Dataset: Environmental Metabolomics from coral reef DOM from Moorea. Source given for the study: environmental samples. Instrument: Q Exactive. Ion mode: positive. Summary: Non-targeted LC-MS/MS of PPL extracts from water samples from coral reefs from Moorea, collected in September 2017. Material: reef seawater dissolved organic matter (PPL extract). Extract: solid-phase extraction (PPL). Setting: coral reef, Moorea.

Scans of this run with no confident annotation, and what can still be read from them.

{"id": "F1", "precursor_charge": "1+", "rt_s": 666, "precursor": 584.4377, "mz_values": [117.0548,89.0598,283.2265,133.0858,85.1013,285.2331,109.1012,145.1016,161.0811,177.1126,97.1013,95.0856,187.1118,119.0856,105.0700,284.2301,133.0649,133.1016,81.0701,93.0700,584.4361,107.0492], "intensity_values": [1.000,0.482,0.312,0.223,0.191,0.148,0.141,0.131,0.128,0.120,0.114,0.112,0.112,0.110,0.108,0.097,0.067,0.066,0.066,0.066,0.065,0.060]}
Tentative composition C29H62NO10+. Class: Carboxylic acids and derivatives. Estimated probability 0.82.
Chance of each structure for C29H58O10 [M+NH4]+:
- CCCCCCCCCCCCCOCCOCCOCCOCCOCCOCCOCCOCC(=O)O: 9%
- CCCCCCCCCCCCOCCOCCOCCOCCOCCOCCOCCOCCC(=O)O: 5%
- CCCCCCCCCCCCOCCOCCOCCOCCOCCOCCOCCOC(=O)C(C)O: 3%
- not listed: 83%

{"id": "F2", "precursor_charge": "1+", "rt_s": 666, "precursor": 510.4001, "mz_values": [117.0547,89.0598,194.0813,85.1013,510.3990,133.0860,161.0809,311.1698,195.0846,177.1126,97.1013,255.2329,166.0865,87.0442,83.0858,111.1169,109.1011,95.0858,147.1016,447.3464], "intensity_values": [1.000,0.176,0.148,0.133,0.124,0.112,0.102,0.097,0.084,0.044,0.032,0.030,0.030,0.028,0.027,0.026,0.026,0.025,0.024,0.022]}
Peaks explained: 194.0813 C10H12NO3+, 161.0809 C7H13O4+, 133.0860 C6H13O3+, 117.0547 C5H9O3+, 89.0598 C4H9O2+, 85.1013 C6H13+. Tentatively CCCCCCCCCCCCCOCCOCCOCCOCCOCCOCC(=O)OC or a related isomer (C26H52O8, [M+NH4]+). Class: Carboxylic acids and derivatives. Estimated probability 0.51.
Chance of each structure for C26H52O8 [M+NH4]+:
- CCCCCCCCCCCCCOCCOCCOCCOCCOCCOCC(=O)OC: 51%
- not listed: 49%

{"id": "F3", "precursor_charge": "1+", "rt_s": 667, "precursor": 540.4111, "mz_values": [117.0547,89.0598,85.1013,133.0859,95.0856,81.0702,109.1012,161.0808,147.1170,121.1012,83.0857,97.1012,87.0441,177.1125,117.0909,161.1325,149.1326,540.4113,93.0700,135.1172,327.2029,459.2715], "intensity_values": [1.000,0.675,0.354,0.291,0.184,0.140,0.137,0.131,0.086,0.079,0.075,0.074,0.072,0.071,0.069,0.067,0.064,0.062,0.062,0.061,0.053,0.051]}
Tentatively CCCCCCCCCCCCOCCOCCOCCOCCOCCOCCOCC(=O)OC or a related isomer (C27H54O9, [M+NH4]+). Class: Carboxylic acids and derivatives. Estimated probability 0.52.
Chance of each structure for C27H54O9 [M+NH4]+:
- CCCCCCCCCCCCOCCOCCOCCOCCOCCOCCOCC(=O)OC: 52%
- not listed: 48%

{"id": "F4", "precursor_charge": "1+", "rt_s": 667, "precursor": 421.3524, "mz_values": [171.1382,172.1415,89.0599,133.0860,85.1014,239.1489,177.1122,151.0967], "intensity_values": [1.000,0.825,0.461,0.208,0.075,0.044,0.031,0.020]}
Fragments: 239.1489 C10H23O6+, 171.1382 C10H19O2+, 85.1014 C6H13+. C23H49O6+; most likely C23H48O6 as [M+H]+. No structure assigned. Estimated probability 0.75.
Chance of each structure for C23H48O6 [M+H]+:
- 2-[2-[2-[2-(2-tridecoxyethoxy)ethoxy]ethoxy]ethoxy]ethanol, CCCCCCCCCCCCCOCCOCCOCCOCCOCCO: 26%
- not listed: 74%

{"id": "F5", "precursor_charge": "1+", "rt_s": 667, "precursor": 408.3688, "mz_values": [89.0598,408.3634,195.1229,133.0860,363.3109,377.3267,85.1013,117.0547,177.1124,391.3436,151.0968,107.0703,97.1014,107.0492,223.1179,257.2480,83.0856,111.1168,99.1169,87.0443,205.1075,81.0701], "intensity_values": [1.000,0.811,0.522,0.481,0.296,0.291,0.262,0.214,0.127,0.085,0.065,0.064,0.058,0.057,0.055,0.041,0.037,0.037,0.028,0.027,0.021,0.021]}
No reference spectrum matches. Formula: undetermined. Neutral losses: CH5N to 377.3267, C2H7N to 363.3109. Fragments with one fitting formula: 151.0968 C6H15O4+, 133.0860 C6H13O3+, 117.0547 C5H9O3+, 89.0598 C4H9O2+, 85.1013 C6H13+. Possible markers: 133.0860 (polyethylene glycol unit), 89.0598 (polyethylene glycol unit).

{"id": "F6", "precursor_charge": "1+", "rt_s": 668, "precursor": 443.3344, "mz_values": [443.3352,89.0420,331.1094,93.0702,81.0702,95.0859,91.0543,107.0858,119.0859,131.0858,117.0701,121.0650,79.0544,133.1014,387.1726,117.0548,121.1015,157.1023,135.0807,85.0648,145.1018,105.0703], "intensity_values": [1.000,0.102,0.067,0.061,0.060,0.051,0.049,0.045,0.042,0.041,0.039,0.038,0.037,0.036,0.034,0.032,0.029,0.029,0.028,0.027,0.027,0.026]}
C23H48NaO6+; most likely C23H48O6 as [M+Na]+. No structure assigned. Another ion of the same compound would help confirm this. Estimated probability 0.70.

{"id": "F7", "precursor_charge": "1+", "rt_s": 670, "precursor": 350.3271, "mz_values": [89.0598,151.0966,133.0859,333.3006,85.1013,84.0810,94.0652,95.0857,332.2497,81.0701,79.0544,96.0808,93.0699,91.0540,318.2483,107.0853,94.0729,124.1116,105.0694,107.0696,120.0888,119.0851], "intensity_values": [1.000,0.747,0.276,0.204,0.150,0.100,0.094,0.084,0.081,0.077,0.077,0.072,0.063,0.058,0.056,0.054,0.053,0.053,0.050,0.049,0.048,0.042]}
Tentatively 2-[2-(2-tridecoxyethoxy)ethoxy]ethanol, CCCCCCCCCCCCCOCCOCCOCCO or a related isomer (C19H40O4, [M+NH4]+). Estimated probability 0.54.
Chance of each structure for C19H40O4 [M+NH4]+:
- 2-[2-(2-tridecoxyethoxy)ethoxy]ethanol, CCCCCCCCCCCCCOCCOCCOCCO: 54%
- not listed: 46%

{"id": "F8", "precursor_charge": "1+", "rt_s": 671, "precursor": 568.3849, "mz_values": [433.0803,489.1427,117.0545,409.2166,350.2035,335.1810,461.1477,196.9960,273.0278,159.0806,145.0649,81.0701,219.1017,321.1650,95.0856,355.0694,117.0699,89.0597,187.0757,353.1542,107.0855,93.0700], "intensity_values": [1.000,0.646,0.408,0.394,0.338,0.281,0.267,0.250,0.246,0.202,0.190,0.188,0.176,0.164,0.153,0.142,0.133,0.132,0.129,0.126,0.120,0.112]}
Tentative composition C31H54NO8+. Much of the strong signal is not assigned to this ion.

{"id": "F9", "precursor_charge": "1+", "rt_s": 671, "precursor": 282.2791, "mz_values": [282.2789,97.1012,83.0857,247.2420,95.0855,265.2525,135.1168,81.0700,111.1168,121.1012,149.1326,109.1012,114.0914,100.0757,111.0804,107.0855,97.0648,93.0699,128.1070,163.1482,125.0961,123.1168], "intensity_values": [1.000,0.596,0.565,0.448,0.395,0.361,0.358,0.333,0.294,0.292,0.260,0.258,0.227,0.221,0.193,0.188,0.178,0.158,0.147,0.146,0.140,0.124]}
Tentatively the lipid FA 18:1 amide (C18H35NO, [M+H]+). Estimated probability 0.52.

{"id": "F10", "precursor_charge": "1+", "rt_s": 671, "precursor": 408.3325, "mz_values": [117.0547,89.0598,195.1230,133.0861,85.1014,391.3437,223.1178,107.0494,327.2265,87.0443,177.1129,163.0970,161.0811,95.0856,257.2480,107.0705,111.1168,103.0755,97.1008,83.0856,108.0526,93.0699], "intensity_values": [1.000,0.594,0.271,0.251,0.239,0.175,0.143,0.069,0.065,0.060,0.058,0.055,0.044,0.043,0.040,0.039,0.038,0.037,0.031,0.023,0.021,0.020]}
Tentatively methyl 2-[2-[2-(2-dodecoxyethoxy)ethoxy]ethoxy]acetate, CCCCCCCCCCCCOCCOCCOCCOCC(=O)OC or a related isomer (C21H42O6, [M+NH4]+). Class: Carboxylic acids and derivatives. Estimated probability 0.69.
Chance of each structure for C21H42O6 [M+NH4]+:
- methyl 2-[2-[2-(2-dodecoxyethoxy)ethoxy]ethoxy]acetate, CCCCCCCCCCCCOCCOCCOCCOCC(=O)OC: 69%
- not listed: 31%

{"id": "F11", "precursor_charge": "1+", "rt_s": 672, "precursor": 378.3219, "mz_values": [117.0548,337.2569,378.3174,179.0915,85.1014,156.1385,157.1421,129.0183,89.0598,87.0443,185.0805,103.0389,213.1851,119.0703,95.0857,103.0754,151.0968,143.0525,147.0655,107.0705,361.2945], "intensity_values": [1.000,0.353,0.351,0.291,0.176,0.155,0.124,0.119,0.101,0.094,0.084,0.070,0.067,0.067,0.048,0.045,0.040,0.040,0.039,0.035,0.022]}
Peaks explained: 179.0915 C7H15O5+, 156.1385 C9H18NO+, 117.0548 C5H9O3+, 85.1014 C6H13+. Tentatively methyl 2-[2-(2-tridecoxyethoxy)ethoxy]acetate, CCCCCCCCCCCCCOCCOCCOCC(=O)OC or a related isomer (C20H40O5, [M+NH4]+). Estimated probability 0.51.
Chance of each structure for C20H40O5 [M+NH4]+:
- methyl 2-[2-(2-tridecoxyethoxy)ethoxy]acetate, CCCCCCCCCCCCCOCCOCCOCC(=O)OC: 40%
- not listed: 60%

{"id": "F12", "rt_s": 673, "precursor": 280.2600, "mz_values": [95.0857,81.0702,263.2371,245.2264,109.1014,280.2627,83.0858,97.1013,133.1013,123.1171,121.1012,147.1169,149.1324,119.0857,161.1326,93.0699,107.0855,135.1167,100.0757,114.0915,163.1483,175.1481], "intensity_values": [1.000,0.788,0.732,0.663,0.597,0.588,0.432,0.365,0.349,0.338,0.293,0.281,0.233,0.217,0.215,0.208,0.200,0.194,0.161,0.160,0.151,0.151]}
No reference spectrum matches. Formula: undetermined.

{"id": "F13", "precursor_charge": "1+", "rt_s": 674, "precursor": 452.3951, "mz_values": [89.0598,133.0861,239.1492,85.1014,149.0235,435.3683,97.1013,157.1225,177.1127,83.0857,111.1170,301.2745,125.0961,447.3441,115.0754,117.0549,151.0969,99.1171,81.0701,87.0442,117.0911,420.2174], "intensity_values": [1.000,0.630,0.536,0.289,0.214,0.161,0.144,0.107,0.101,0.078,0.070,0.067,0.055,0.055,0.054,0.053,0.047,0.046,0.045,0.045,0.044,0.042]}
Peaks explained: 435.3683 C24H51O6+, 239.1492 C10H23O6+, 85.1014 C6H13+. Tentatively CCCCCCCCCCCCCCOCCOCCOCCOCCOCCO or a related isomer (C24H50O6, [M+NH4]+). Estimated probability 0.66.
Chance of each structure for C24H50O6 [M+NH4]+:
- CCCCCCCCCCCCCCOCCOCCOCCOCCOCCO: 66%
- not listed: 34%

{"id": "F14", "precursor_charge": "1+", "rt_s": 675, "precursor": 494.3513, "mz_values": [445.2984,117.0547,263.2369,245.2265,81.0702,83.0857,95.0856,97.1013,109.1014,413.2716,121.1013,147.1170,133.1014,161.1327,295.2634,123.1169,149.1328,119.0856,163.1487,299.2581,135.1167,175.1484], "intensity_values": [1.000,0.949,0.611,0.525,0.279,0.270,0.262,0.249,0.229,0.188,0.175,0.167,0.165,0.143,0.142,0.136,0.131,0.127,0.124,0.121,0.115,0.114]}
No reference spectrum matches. Ranked ion formulas (unconfirmed): C25H52NO6S+ (100% of fragment height). Fragments with one fitting formula: 117.0547 C5H9O3+, 97.1013 C7H13+, 95.0856 C7H11+, 83.0857 C6H11+, 81.0702 C6H9+.

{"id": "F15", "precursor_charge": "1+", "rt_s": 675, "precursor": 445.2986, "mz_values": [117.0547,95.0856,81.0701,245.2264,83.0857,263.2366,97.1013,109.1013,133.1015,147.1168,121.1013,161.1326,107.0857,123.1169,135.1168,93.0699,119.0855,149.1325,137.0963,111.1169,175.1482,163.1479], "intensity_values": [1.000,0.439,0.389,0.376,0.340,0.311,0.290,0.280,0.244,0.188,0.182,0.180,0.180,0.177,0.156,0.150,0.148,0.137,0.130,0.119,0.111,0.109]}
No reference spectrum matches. Ranked ion formulas (unconfirmed): C24H45O5S+ (100% of fragment height). The first would be C24H44O5S as [M+H]+. Fragments with one fitting formula: 117.0547 C5H9O3+, 97.1013 C7H13+, 95.0856 C7H11+, 83.0857 C6H11+, 81.0701 C6H9+.

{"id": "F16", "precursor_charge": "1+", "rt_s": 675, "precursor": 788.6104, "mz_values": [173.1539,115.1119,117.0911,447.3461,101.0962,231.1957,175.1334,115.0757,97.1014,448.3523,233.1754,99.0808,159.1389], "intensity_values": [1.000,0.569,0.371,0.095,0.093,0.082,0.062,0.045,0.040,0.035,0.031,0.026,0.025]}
Assigned ions: 173.1539 C10H21O2+, 117.0911 C6H13O2+, 115.1119 C7H15O+, 101.0962 C6H13O+. C40H86NO13+; most likely C40H82O13 as [M+NH4]+. No structure assigned. Estimated probability 0.88.
Chance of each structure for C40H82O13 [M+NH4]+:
- CCCCOCC(C)OCC(C)OCC(C)OCC(C)OCC(C)OCC(C)OCC(C)OCC(C)OCC(C)OCC(C)OCC(C)OCC(C)O: 49%
- CCCCOC(C)COC(C)COC(C)COC(C)COC(C)COC(C)COC(C)COC(C)COC(C)COC(C)COC(C)COC(C)CO: 15%
- not listed: 36%

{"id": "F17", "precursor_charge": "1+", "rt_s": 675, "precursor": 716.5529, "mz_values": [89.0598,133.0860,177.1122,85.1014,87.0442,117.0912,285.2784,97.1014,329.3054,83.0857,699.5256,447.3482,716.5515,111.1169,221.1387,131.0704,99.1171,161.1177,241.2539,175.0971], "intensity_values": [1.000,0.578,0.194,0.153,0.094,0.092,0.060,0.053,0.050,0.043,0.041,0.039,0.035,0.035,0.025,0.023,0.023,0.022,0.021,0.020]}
Tentatively CCCCCCCCCCCCCCOCCOCCOCCOCCOCCOCCOCCOCCOCCOCCOCCO or a related isomer (C36H74O12, [M+NH4]+). Estimated probability 0.69.
Chance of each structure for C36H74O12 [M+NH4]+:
- CCCCCCCCCCCCCCOCCOCCOCCOCCOCCOCCOCCOCCOCCOCCOCCO: 69%
- not listed: 31%

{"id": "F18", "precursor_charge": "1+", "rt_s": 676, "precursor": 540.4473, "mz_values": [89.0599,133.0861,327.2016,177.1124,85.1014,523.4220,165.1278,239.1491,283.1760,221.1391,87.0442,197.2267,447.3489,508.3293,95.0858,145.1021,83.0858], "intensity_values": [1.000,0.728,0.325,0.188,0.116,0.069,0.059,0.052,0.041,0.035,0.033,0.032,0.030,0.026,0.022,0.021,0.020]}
Fragments: 523.4220 C28H59O8+, 327.2016 C14H31O8+, 85.1014 C6H13+. Tentatively CCCCCCCCCCCCCCOCCOCCOCCOCCOCCOCCOCCO or a related isomer (C28H58O8, [M+NH4]+). Class: Organooxygen compounds. Estimated probability 0.59.
Chance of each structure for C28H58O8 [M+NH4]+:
- CCCCCCCCCCCCCCOCCOCCOCCOCCOCCOCCOCCO: 59%
- not listed: 41%

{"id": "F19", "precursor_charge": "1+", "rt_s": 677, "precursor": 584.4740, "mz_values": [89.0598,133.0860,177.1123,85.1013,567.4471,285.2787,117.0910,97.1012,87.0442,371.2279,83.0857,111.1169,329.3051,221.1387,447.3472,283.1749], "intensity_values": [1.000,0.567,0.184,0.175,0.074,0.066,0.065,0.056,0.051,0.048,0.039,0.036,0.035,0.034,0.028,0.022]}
Peaks explained: 133.0860 C6H13O3+, 89.0598 C4H9O2+. Tentatively CCCCCCCCCCCCCCOCCOCCOCCOCCOCCOCCOCCOCCO or a related isomer (C30H62O9, [M+NH4]+). Class: Organooxygen compounds. Estimated probability 0.65.
Chance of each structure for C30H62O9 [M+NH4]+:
- CCCCCCCCCCCCCCOCCOCCOCCOCCOCCOCCOCCOCCO: 65%
- not listed: 35%

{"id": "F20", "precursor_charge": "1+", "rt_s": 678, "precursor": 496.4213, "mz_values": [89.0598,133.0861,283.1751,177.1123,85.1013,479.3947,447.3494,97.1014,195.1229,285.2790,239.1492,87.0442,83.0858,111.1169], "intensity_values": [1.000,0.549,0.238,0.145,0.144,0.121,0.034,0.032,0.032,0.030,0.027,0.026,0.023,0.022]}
C26H58NO7+; most likely C26H54O7 as [M+NH4]+. No structure assigned. Estimated probability 0.89.
Chance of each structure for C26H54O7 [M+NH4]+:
- 3,6,9,12,15,18-Hexaoxadotriacontan-1-ol, CCCCCCCCCCCCCCOCCOCCOCCOCCOCCOCCO: 30%
- CCCCCCCCCCCCC(C)OCCOCCOCCOCCOCCOCCO (in silico): 7%
- not listed: 63%

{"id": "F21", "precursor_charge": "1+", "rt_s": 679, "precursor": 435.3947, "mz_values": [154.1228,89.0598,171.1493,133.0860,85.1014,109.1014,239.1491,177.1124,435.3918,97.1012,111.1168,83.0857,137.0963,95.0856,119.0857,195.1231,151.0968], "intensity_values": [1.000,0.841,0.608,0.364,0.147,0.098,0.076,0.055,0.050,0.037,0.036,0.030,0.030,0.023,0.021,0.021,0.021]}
Assigned ions: 171.1493 C9H19N2O+, 154.1228 C9H16NO+, 109.1014 C8H13+, 85.1014 C6H13+. C27H51N2O2+; most likely C27H50N2O2 as [M+H]+. No structure assigned. Estimated probability 0.77.

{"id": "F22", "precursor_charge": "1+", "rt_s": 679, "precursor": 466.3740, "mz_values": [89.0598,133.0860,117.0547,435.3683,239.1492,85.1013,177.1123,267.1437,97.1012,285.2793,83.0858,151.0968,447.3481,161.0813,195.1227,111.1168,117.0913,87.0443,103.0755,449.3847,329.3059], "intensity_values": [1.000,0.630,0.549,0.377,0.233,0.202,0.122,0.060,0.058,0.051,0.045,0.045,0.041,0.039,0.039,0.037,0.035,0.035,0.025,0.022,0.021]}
C24H52NO7+; most likely C24H48O7 as [M+NH4]+. No structure assigned. Estimated probability 0.88.
Chance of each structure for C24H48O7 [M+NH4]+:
- CCCCCCCCCCCCCOCCOCCOCCOCCOCC(=O)OC: 13%
- not listed: 87%
